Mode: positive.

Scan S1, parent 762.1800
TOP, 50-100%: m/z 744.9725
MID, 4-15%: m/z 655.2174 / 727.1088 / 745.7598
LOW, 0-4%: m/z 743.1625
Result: Reads as siloxane background ion. A better scan would help confirm this. Eluted at 880 s.

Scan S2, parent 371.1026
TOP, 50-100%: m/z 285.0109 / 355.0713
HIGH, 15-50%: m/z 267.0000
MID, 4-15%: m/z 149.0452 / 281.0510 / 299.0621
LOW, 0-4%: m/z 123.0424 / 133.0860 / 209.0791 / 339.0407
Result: Reads as siloxane background ion. A better scan would help confirm this. Eluted at 447 s.

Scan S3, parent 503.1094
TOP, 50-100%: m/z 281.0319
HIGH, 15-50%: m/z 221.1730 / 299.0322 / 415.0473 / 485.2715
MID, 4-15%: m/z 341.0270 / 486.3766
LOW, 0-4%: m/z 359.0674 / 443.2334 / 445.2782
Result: Reads as siloxane background ion. A better scan would help confirm this. Eluted at 667 s.

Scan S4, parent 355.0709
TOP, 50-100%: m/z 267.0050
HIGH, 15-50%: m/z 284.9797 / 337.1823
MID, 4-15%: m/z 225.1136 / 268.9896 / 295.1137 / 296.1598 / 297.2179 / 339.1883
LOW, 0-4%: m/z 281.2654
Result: Reads as siloxane background ion. A better scan would help confirm this. Eluted at 713 s.

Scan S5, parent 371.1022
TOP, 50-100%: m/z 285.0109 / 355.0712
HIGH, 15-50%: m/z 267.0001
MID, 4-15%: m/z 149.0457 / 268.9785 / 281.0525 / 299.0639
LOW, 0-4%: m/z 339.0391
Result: Reads as siloxane background ion. A better scan would help confirm this. Eluted at 661 s.

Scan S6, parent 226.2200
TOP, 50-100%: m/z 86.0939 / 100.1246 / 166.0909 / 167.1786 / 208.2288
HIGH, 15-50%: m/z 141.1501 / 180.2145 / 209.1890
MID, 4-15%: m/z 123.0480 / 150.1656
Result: Neutral losses: CH2O2 to 180.2145. Eluted at 532 s.

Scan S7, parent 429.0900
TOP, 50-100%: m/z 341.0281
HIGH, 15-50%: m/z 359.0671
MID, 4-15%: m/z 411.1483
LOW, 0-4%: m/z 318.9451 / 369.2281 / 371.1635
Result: Reads as siloxane background ion. A better scan would help confirm this. Eluted at 825 s.

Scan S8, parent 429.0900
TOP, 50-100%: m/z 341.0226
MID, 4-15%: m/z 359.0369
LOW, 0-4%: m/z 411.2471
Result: Reads as siloxane background ion. A better scan would help confirm this. Eluted at 714 s.

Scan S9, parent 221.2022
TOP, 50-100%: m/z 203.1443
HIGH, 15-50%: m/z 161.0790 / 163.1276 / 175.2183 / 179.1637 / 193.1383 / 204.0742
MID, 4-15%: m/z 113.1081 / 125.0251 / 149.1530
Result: By mass alone: 113.1081 C6H13N2+. Eluted at 560 s.

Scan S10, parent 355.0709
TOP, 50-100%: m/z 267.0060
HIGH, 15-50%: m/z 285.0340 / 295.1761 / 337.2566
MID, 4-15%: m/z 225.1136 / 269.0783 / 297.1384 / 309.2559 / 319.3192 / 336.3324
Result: Reads as siloxane background ion. A better scan would help confirm this. Eluted at 904 s.

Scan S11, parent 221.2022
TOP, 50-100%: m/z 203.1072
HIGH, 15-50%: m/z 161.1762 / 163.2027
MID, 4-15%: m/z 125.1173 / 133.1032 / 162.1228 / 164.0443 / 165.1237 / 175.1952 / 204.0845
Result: Not annotated. Eluted at 805 s.

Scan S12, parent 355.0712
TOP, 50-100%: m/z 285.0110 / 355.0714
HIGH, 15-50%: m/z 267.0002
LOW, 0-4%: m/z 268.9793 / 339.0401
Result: Reads as siloxane background ion. Eluted at 780 s.

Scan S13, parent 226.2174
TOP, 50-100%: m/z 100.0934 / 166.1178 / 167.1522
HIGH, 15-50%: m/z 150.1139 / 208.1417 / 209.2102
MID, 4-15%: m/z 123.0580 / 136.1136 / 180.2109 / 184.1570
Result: Neutral losses: CH2O2 to 180.2109. Eluted at 766 s.

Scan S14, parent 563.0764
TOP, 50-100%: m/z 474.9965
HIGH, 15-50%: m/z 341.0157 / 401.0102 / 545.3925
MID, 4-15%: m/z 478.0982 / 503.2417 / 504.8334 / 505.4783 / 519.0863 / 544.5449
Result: Reads as siloxane background ion. A better scan would help confirm this. Eluted at 843 s.

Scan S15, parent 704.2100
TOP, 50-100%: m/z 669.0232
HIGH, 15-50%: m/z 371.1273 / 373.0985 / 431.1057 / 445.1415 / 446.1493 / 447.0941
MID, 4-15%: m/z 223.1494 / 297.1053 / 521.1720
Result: Reads as siloxane background ion. A better scan would help confirm this. Eluted at 709 s.

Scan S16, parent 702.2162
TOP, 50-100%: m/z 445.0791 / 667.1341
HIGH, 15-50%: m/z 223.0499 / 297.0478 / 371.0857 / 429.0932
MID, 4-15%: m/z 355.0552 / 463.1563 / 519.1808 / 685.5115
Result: Reads as siloxane background ion. A better scan would help confirm this. Eluted at 717 s.

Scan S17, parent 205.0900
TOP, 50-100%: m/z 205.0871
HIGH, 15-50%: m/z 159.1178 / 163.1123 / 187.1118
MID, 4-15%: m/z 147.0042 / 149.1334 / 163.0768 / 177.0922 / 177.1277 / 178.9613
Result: No confident match or formula. Eluted at 810 s.

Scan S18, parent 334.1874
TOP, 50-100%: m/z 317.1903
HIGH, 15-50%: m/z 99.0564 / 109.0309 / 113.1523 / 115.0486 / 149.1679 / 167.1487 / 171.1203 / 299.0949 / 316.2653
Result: By mass alone: 99.0564 C4H7N2O+. Eluted at 502 s.

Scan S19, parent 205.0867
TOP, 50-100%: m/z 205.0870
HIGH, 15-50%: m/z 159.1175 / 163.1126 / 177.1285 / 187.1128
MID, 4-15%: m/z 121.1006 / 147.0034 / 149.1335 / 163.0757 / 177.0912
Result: Tentative composition C12H13O3+. A better scan would help confirm this. Eluted at 548 s.

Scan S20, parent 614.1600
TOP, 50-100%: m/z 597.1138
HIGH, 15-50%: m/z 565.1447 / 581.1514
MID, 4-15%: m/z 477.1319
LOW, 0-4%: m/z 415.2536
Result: Reads as siloxane background ion. A better scan would help confirm this. Eluted at 840 s.

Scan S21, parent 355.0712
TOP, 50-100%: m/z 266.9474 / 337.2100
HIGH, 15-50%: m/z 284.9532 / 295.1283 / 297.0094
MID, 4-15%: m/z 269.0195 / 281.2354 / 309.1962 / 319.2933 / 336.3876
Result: Reads as siloxane background ion. A better scan would help confirm this. Eluted at 447 s.

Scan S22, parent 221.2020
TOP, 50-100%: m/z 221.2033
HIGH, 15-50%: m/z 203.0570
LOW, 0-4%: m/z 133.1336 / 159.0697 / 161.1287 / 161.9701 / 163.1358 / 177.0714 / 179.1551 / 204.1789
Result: Neutral losses: C3H6 to 179.1551. Eluted at 917 s.

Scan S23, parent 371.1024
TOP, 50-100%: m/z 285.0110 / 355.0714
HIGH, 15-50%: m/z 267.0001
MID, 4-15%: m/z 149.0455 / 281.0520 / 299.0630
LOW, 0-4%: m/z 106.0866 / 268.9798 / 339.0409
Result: Reads as siloxane background ion. A better scan would help confirm this. Eluted at 468 s.

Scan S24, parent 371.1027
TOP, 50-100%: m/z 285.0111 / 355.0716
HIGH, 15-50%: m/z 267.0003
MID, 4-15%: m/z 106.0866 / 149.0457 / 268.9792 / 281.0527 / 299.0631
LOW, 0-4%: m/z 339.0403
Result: Reads as siloxane background ion. A better scan would help confirm this. Eluted at 511 s.

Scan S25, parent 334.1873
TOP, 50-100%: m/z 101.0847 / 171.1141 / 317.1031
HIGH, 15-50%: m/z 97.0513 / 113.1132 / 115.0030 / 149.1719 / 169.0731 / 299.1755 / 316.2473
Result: By mass alone: 115.0030 C4H3O4+. Eluted at 616 s.

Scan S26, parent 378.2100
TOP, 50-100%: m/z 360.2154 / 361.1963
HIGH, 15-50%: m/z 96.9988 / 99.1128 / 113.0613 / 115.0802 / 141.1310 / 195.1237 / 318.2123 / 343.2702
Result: By mass alone: 113.0613 C6H9O2+. Eluted at 497 s.

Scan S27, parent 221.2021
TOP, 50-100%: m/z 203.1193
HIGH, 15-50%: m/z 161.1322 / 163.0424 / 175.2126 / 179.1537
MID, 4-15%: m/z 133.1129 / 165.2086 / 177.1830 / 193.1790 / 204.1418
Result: Unassigned. Eluted at 625 s.

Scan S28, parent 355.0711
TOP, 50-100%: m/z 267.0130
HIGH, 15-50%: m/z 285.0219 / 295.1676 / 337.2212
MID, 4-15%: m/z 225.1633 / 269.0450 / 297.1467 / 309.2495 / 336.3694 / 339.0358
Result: Reads as siloxane background ion. A better scan would help confirm this. Eluted at 665 s.

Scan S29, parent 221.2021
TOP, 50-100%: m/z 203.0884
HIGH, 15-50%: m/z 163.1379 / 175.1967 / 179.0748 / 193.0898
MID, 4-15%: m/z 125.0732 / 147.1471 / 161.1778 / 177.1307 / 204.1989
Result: Neutral losses: CH2O2 to 175.1967. Eluted at 454 s.

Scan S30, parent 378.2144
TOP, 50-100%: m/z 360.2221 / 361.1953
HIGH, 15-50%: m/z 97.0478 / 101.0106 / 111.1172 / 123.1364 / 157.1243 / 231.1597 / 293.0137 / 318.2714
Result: By mass alone: 111.1172 C8H15+. Eluted at 808 s.

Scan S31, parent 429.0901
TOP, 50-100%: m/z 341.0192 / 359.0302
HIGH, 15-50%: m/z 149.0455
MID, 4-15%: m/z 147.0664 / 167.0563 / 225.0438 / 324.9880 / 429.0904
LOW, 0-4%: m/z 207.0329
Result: Reads as siloxane background ion. Eluted at 903 s.

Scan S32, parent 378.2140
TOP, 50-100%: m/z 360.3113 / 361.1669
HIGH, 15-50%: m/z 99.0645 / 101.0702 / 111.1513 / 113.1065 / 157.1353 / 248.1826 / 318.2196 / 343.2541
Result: By mass alone: 113.1065 C6H13N2+, 101.0702 C4H9N2O+. Eluted at 483 s.

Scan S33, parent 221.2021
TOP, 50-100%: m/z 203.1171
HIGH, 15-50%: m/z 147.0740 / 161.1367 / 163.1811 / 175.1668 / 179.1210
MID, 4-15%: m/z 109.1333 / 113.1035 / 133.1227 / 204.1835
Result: No confident match or formula. Eluted at 500 s.

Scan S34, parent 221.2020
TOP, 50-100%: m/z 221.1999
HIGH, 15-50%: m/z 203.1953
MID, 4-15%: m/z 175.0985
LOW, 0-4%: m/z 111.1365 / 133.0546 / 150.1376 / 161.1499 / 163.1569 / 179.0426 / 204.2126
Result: Unknown. Eluted at 697 s.

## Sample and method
Mass spectrometer: LTQ Velos ETD
Method: lipidomics LC-MS/MS positive mode
Run type: blank
Study: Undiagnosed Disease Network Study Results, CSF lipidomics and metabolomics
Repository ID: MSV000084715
